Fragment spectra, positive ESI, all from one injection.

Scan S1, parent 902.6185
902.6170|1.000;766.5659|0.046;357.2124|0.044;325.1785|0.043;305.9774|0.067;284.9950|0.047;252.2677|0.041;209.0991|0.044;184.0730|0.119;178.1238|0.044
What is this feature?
Ion formula probably C50H90NNaO9P+. This ion alone may not settle the call. Retention time: 613 s.
Peaks: m/z 252.2677 C17H34N+; m/z 325.1785 C21H25O3+; m/z 902.6170 precursor

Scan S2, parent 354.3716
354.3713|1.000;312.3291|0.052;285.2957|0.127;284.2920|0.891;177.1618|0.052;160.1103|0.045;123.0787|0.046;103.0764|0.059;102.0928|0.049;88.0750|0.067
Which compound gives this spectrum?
Ion formula C23H48NO+; adduct and structure open. Retention time: 616 s.

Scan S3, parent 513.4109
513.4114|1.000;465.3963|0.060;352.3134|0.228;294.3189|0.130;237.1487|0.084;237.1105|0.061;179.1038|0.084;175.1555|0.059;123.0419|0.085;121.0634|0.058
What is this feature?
Not annotated. Retention time: 607 s.

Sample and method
Organism or sample type: Homo sapiens
Acquired on: maXis
Material: sputum
Clinical group: cystic fibrosis
Method: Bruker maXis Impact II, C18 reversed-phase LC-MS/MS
Extract: ethyl acetate and methanol
Study: Longitudinal CF Sputum Samples
Repository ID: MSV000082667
